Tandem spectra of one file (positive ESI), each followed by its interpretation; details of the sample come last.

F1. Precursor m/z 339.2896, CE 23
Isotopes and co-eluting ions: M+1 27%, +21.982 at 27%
339.2891 : 100 [C21H39O3+ (precursor)], 111.1172 : 4 [C8H15+], 83.0856 : 4 [C6H11+], 221.8274 : 4, 149.1331 : 4 [C11H17+], 90.9853 : 4, 296.9629 : 3, 123.1162 : 3 [C9H15+], 159.9295 : 3
Annotation: Best ion formula, uncertain: C21H39O3+. (p = 0.88). Retention 4.7 min.
Structure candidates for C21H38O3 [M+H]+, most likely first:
- Glycidyl oleate, CCCCCCCCC=CCCCCCCCC(=O)OCC1CO1: 0.30
- something else: 0.70

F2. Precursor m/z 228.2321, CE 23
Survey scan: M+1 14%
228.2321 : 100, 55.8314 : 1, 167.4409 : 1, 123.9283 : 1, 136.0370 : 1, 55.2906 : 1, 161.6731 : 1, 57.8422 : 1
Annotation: Best ion formula, uncertain: C14H30NO+. A better scan would help confirm this. Retention 4.7 min.

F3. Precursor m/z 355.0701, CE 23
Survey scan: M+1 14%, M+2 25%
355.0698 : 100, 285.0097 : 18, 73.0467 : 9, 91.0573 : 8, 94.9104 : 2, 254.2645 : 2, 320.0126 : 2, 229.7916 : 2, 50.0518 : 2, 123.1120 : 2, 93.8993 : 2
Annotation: Reads as siloxane background ion. (p = 0.95). Retention 4.8 min.

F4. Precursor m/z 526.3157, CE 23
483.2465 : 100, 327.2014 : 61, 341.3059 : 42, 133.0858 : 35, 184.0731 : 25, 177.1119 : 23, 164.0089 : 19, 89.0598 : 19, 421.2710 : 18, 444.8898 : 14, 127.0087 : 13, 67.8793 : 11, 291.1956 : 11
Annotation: Best ion formula, uncertain: C24H49NO9P+. The spectrum may be mixed. Retention 4.7 min.

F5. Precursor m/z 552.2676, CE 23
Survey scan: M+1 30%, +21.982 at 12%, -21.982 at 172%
552.2662 : 100 [C26H44NNaO8P+ (precursor)], 506.2604 : 12, 184.0731 : 12, 441.2369 : 7 [C21H39NaO6P+], 164.0080 : 5 [C2H8NNaO4P+], 185.0770 : 4, 509.2651 : 4 [C25H43NaO7P+ loss of HNCO], 509.2229 : 3, 484.2816 : 3 [C25H43NO6P+ loss of CHNaO2], 167.9797 : 2, 186.0780 : 2, 81.1121 : 2, 200.1822 : 2, 88.0814 : 2, 132.1538 : 2, 64.0023 : 2, 353.7500 : 2
Annotation: Best ion formula, uncertain: C26H44NNaO8P+. A better scan would help confirm this. (p = 0.69). Retention 4.8 min.

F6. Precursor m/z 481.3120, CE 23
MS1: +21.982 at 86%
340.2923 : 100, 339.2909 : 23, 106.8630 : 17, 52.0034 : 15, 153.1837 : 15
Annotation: The ion is C23H47NO7P+. What was isolated is the M+1 isotope of that ion. Retention 4.7 min.

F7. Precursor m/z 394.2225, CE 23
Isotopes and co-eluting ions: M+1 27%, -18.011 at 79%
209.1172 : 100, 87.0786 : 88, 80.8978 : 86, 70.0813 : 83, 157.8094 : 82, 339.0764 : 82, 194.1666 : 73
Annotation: Best ion formula, uncertain: C21H32NO6+. A better scan would help confirm this. Retention 4.7 min.

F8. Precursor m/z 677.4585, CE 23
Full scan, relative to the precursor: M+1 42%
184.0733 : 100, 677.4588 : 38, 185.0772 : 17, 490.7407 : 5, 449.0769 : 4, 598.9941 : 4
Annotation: The ion is C35H67NO9P+. What was isolated is the M+1 isotope of that ion. (p = 0.96). Retention 4.8 min.

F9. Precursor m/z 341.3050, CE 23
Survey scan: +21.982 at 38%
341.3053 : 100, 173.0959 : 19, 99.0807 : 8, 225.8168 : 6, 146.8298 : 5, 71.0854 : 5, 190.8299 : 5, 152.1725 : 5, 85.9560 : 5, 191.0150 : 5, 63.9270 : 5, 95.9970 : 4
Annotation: Best ion formula, uncertain: C21H41O3+. Retention 4.7 min.

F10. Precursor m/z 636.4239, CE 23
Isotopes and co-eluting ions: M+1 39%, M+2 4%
184.0733 : 100 [C5H15NO4P+], 636.4229 : 41 [C32H63NO9P+ (precursor)]
Annotation: Best ion formula, uncertain: C32H63NO9P+. A better scan would help confirm this. (p = 0.72). Retention 4.8 min.

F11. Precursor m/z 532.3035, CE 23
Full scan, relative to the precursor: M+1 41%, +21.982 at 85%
391.2849 : 100 [C24H39O4+], 103.0389 : 41 [C4H7O3+], 355.6615 : 11, 489.2489 : 11 [C23H40NO8P+•], 271.2418 : 10 [C20H31+], 166.8669 : 10, 74.0856 : 10, 83.9306 : 10, 316.3863 : 10, 315.7742 : 10, 473.7493 : 10, 153.9454 : 9
Annotation: Best ion formula, uncertain: C26H47NO8P+. Retention 4.7 min.

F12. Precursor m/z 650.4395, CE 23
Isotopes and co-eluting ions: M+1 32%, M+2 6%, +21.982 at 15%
184.0734 : 100 [C5H15NO4P+], 185.0771 : 17, 202.0657 : 4 [C15H8N+]
Annotation: Tentatively the lipid PC 25:1;O (C33H64NO9P, [M+H]+). (p = 0.52). Retention 4.8 min.

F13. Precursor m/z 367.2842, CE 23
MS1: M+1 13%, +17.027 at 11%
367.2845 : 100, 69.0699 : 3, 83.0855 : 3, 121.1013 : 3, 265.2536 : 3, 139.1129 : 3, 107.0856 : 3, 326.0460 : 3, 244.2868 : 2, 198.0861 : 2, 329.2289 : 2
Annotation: Best ion formula, uncertain: C22H39O4+. Retention 4.7 min.

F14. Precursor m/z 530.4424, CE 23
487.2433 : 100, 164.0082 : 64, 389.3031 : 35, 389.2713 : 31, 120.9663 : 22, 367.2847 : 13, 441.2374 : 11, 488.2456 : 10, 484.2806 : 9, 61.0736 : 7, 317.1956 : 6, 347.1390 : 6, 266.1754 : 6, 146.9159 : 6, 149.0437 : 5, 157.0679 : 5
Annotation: Best ion formula, uncertain: C30H60NO6+. A better scan would help confirm this. Much of the strong signal is not assigned to this ion. The spectrum may be mixed. Retention 4.7 min.

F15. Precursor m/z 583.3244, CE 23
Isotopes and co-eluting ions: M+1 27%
341.3049 : 100 [C21H41O3+], 155.0104 : 62 [C3H8O5P+], 421.2719 : 17 [C21H42O6P+], 565.3133 : 12 [C27H50O10P+ loss of H2O], 429.3215 : 12 [C24H45O6+], 267.2678 : 12 [C18H35O+], 317.0640 : 11 [C9H18O10P+], 411.3101 : 5 [C24H43O5+], 253.7274 : 4
Annotation: Probably LPI 18:0, C27H53O12P, as [M+H-H2O]+. (p = 0.77). Retention 4.8 min.

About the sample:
Species: Homo sapiens
Instrument: Thermo Orbitrap Exploris 240
Run details: treatment: mock infection; strain: HFF-hTERT fibroblasts; time: 48 hours post infection; material: cultured fibroblast cells; sample source: Primary human fibroblast cells (HFF); infection status: Uninfected
Data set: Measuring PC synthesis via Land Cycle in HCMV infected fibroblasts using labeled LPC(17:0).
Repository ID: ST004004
